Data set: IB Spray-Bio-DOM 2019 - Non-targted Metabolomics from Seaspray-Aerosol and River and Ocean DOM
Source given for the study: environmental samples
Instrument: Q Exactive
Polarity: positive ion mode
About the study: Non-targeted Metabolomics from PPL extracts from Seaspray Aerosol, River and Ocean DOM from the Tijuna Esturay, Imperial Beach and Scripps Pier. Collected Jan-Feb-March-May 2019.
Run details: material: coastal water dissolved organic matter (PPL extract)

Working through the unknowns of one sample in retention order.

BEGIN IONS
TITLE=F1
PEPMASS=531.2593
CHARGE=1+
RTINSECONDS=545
89.0599 42 C4H9O2+
95.0493 100 C6H7O+
107.0858 42 C8H11+
119.0859 51 C9H11+
133.1013 44
145.1016 40 C11H13+
157.1012 45 C12H13+
159.0807 47 C11H11O+
159.1167 38 C12H15+
173.0964 43 C12H13O+
185.0962 93 C13H13O+
187.1120 45 C13H15O+
199.1123 47 C14H15O+
201.1276 41 C14H17O+
223.1130 38 C16H15O+
237.1286 56 C17H17O+
245.1166 41
351.1966 40 C23H27O3+ loss of C6H12O6
END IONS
Best ion formula, uncertain: C29H39O9+. Confidence 0.80.

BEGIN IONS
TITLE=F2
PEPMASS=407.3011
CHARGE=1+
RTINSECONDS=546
79.0546 7 C6H7+
81.0702 31 C6H9+
93.0700 10 C7H9+
95.0857 11 C7H11+
97.0650 18 C6H9O+
99.0806 42 C6H11O+
101.0962 11 C6H13O+
105.0702 7 C8H9+
107.0856 12 C8H11+
109.1015 8 C8H13+
115.0756 63 C6H11O2+
117.0913 23 C6H13O2+
119.0860 9 C9H11+
121.1013 8 C9H13+
133.1016 8
145.1017 9 C11H13+
157.1227 100 C9H17O2+
161.0961 7 C11H13O+
END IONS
C21H43O7+; most likely C21H42O7 as [M+H]+. No structure assigned. Confidence 0.74.
Possible structures for C21H42O7 [M+H]+ (probability): 46% C=CCOCC(C)OCC(C)OCC(C)OCC(C)OCC(C)OCC(C)O; 54% none of these

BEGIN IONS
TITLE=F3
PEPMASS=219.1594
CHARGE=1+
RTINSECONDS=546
81.0701 25 C6H9+ loss of C5H14O4
87.0442 24 C4H7O2+ loss of C7H16O2
91.0544 34 C7H7+ loss of C4H16O4
105.0701 59 C8H9+ loss of C3H14O4
115.1120 97 C7H15O+ loss of C4H8O3
117.0702 30 C9H9+ loss of C2H14O4
119.0857 32 C9H11+ loss of C2H12O4
131.0858 56 C10H11+ loss of CH12O4
133.1015 100
135.0806 29 C9H11O+ loss of C2H12O3
145.1015 66
159.0808 56
159.1172 86
173.0964 33
173.1329 48
177.1277 23
201.1278 37
201.1641 33
END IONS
C11H23O4+; most likely C11H22O4 as [M+H]+. No structure assigned. Confidence 0.80.

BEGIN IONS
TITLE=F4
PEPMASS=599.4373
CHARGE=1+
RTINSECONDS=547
81.0701 2
87.0443 2
97.0650 5 C6H9O+
99.0806 7 C6H11O+
101.0963 6 C6H13O+
115.0756 23 C6H11O2+
117.0912 100 C6H13O2+
131.0704 1
157.1227 3
159.1381 2
175.1332 32 C9H19O3+
233.1752 8 C12H25O4+
291.2170 1
447.3479 2
END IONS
Tentatively PPG (10), CC(O)COC(C)COC(C)COC(C)COC(C)COC(C)COC(C)COC(C)COC(C)COC(C)CO (C30H62O11, [M+H]+). Likely class: Organooxygen compounds. Confidence 0.51.
Possible structures for C30H62O11 [M+H]+ (probability): 51% PPG (10), CC(O)COC(C)COC(C)COC(C)COC(C)COC(C)COC(C)COC(C)COC(C)COC(C)CO; 9% CC(O)COC(C)COC(C)COC(C)COC(C)COCC(C)OCC(C)OCC(C)OCC(C)OCC(C)O; 40% none of these

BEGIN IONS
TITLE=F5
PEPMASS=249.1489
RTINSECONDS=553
95.0856 9 C7H11+ loss of C8H10O3
119.0857 17 C9H11+ loss of C6H10O3
133.1013 41
147.1170 25 C11H15+ loss of C4H6O3
161.0963 29 C11H13O+ loss of C4H8O2
161.1326 24 C12H17+ loss of C3H4O3
171.1171 10 C13H15+ loss of C2H6O3
175.1120 19 C12H15O+ loss of C3H6O2
189.1276 18 C13H17O+ loss of C2H4O2
189.1639 15
191.1432 21 C13H19O+ loss of C2H2O2
203.1436 10 C14H19O+ loss of CH2O2
203.1797 40
213.1640 9
217.1226 16 C14H17O2+ loss of CH4O
231.1395 28
231.1746 100
249.1505 14 C15H21O3+ precursor
END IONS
C15H21O3+; most likely C15H20O3 as [M+H]+. No structure assigned. Likely class: Prenol lipids. Confidence 0.90.

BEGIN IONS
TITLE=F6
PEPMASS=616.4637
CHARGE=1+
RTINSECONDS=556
83.0856 3
87.0442 6 C4H7O2+
89.0599 19 C4H9O2+
97.0649 4 C6H9O+
97.1014 5 C7H13+
99.0806 12 C6H11O+
101.0963 8 C6H13O+
115.0756 33 C6H11O2+
117.0548 34 C5H9O3+
117.0912 100 C6H13O2+
131.0706 10 C6H11O3+
133.0863 13
145.0861 6 C7H13O3+
157.1227 7 C9H17O2+
175.1333 44 C9H19O3+
177.1116 4
233.1752 20 C12H25O4+
291.2174 5 C15H31O5+
END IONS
[M+NH4]+ of C30H62O11; probably PPG (10), CC(O)COC(C)COC(C)COC(C)COC(C)COC(C)COC(C)COC(C)COC(C)COC(C)CO or a near isomer. Likely class: Organooxygen compounds. Confidence 0.87.
Possible structures for C30H62O11 [M+NH4]+ (probability): 46% PPG (10), CC(O)COC(C)COC(C)COC(C)COC(C)COC(C)COC(C)COC(C)COC(C)COC(C)CO; 5% CC(O)COC(C)COC(C)COC(C)COC(C)COCC(C)OCC(C)OCC(C)OCC(C)OCC(C)O; 49% none of these

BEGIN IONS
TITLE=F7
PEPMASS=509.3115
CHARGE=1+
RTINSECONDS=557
95.0856 63 C7H11+
109.1014 68 C8H13+
137.0962 57 C9H13O+
145.1013 69 C11H13+
171.1171 60 C13H15+
187.1484 96 C14H19+
309.1854 66
329.2479 98 C22H33O2+ loss of C6H12O6
339.2326 72
349.2170 75
363.2329 81 C25H31O2+ loss of C3H14O6
367.2278 60
381.2434 64 C25H33O3+ loss of C3H12O5
399.2541 83 C25H35O4+ loss of C3H10O4
409.2383 100 C26H33O4+ loss of C2H12O4
423.2534 58 C27H35O4+ loss of CH10O4
427.2477 54 C26H35O5+ loss of C2H10O3
441.2645 97 C27H37O5+ loss of CH8O3
END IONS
C28H45O8+; most likely C28H44O8 as [M+H]+. No structure assigned. Confidence 0.88.

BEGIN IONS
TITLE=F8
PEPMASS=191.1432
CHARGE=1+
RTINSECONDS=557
81.0701 7 C6H9+ loss of C7H10O
91.0543 2 C7H7+ loss of C6H12O
93.0700 3 C7H9+ loss of C6H10O
105.0700 3 C8H9+ loss of C5H10O
107.0857 4 C8H11+ loss of C5H8O
109.0649 3 C7H9O+ loss of C6H10
117.0548 5
117.0698 3 C9H9+ loss of C4H10O
121.0649 8 C8H9O+ loss of C5H10
121.1013 3 C9H13+ loss of C4H6O
131.0857 6 C10H11+ loss of C3H8O
133.1013 5
135.0805 3 C9H11O+ loss of C4H8
145.1013 8 C11H13+ loss of C2H6O
149.0963 3 C10H13O+ loss of C3H6
173.0964 11
173.1325 4 C13H17+ loss of H2O
191.1432 100 C13H19O+ precursor
END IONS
The ion is C13H19O+. Confidence 1.00.

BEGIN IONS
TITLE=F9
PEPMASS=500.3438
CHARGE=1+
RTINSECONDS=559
81.0704 4 C6H9+
85.1014 25 C6H13+
87.0443 5 C4H7O2+
89.0599 80 C4H9O2+
95.0857 5 C7H11+
117.0548 100 C5H9O3+
117.0911 7 C6H13O2+
121.0321 6
129.1276 4 C8H17O+
133.0861 53
161.0816 9 C7H13O4+
173.1539 7 C10H21O2+
177.1129 10 C8H17O4+
209.0843 7
239.1494 54 C10H23O6+
297.1370 23
315.1483 15
500.3416 9 C23H50NO10+ precursor
END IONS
[M+NH4]+ of C23H46O10; a weak lead is CCCCCCOCCOCCOCCOCCOCCOCCOCCOCC(=O)OC or something close to it. Confidence 0.50.
Possible structures for C23H46O10 [M+NH4]+ (probability): 14% CCCCCCOCCOCCOCCOCCOCCOCCOCCOCC(=O)OC; 5% CCCCCCOCCOCCOCCOCCOCCOCCOCCOCCC(=O)O; 81% none of these

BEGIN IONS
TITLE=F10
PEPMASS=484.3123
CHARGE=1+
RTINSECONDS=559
85.0651 1
87.0442 9 C4H7O2+
89.0598 5 C4H9O2+
97.1014 1
117.0548 6 C5H9O3+
131.0705 35 C6H11O3+
133.0861 3
145.0861 100 C7H13O3+
151.0966 2
185.1538 12 C11H21O2+
189.1122 1
203.1279 3
239.1494 1
283.1762 1
484.3116 4 C22H46NO10+ precursor
END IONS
C22H46NO10+; most likely C22H42O10 as [M+NH4]+. No structure assigned. Confidence 0.88.
Possible structures for C22H42O10 [M+NH4]+ (probability): 22% C=CCOCCOCCOCCOCCOCCOCCOCCOCCC(=O)OCC; 11% CCOC(=O)CCOCCOCCOCCOCCOCCOCCOC1CCCCO1; 7% CCOC(=O)CCOCCOCCOCCOCCOCCOCCC(=O)OC(C)(C)C; 5% C=COCCOCCOCCOCCOCCOCCOCCOCCOCCOC=C; 55% none of these

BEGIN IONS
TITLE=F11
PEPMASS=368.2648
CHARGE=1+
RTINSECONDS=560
85.1014 21 C6H13+ (piece *CCCCCC)
87.0442 1
89.0599 19 C4H9O2+
98.9843 2
103.0391 1
103.0755 6 C5H11O2+
117.0548 100 C5H9O3+ (piece *CCOCC(=O)OC)
117.0912 2
129.1275 4
133.0860 5
161.0811 8 C7H13O4+ (piece *CCOCCOCC(=O)OC)
173.1539 7 C10H21O2+ (piece *CCOCCOCCCCCC)
217.1799 3
249.1331 1
267.1443 8 C11H23O7+ (piece *OCCOCCOCCOCCOCC(=O)OC)
351.2395 3
368.2629 4 C17H38NO7+ precursor
END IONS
Likely CCCCCCOCCOCCOCCOCCOCC(=O)OC (C17H34O7, [M+NH4]+). Likely class: Carboxylic acids and derivatives. Confidence 0.74.
Possible structures for C17H34O7 [M+NH4]+ (probability): 74% CCCCCCOCCOCCOCCOCCOCC(=O)OC; 26% none of these

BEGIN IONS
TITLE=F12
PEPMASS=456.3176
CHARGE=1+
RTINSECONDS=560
81.0702 7 C6H9+
85.1014 19 C6H13+
89.0599 33 C4H9O2+
93.0701 6 C7H9+
95.0856 7 C7H11+
107.0855 6 C8H11+
109.1014 6 C8H13+
115.0755 16 C6H11O2+
117.0548 100 C5H9O3+
119.0856 6 C9H11+
121.1012 5 C9H13+
133.0862 15
147.1170 5 C11H15+
158.1178 11 C8H16NO2+
161.0813 9 C7H13O4+
172.1331 10 C9H18NO2+
173.1537 7 C10H21O2+
195.1228 7 C8H19O5+
END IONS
Tentatively CCCCCCOCCOCCOCCOCCOCCOCCOCC(=O)OC (C21H42O9, [M+NH4]+). Likely class: Carboxylic acids and derivatives. Confidence 0.68.
Possible structures for C21H42O9 [M+NH4]+ (probability): 68% CCCCCCOCCOCCOCCOCCOCCOCCOCC(=O)OC; 32% none of these

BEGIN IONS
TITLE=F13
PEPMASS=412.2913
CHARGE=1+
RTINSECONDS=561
81.0701 8 C6H9+
85.1014 23 C6H13+
89.0600 37 C4H9O2+
93.0698 6 C7H9+
95.0857 11 C7H11+
105.0700 6 C8H9+
107.0857 9 C8H11+
109.1016 8 C8H13+
117.0548 100 C5H9O3+
119.0857 8 C9H11+
121.1014 7 C9H13+
133.0861 11
135.0443 6 C8H7O2+
145.1012 6 C11H13+
161.0812 8 C7H13O4+
173.1540 7 C10H21O2+
227.0822 13
255.0772 11
END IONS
Best ion formula, uncertain: C19H42NO8+. Confidence 0.54.

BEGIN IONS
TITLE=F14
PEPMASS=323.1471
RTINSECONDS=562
81.0702 9 C6H9+
93.0700 8 C7H9+
95.0857 9 C7H11+
105.0700 8 C8H9+
107.0857 7 C8H11+
109.1014 7 C8H13+
119.0857 9 C9H11+
121.1014 7 C9H13+
123.0807 7 C8H11O+
133.1013 7
231.1386 7 C15H19O2+ loss of H5NaO4
245.1904 8
251.1258 17 C12H20NaO4+ loss of C3H4O2
263.2010 6
273.1854 19
291.1601 6
291.1960 20
323.1471 100 C15H24NaO6+ precursor
END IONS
C15H24NaO6+; most likely C15H24O6 as [M+Na]+. No structure assigned. Confidence 0.70.

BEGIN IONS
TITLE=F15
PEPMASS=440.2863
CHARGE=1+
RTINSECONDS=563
81.0702 2
83.0859 3
85.0651 2
87.0443 10 C4H7O2+
89.0599 17 C4H9O2+
95.0857 2
97.1015 5 C7H13+
111.1169 3
133.0862 12
145.0862 100 C7H13O3+
153.1277 3
177.1125 3
185.1541 3
195.1231 6 C8H19O5+
196.1265 3
203.1281 4
239.1495 6 C10H23O6+
405.3218 3
END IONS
C20H42NO9+; most likely C20H38O9 as [M+NH4]+. No structure assigned. Confidence 0.72.
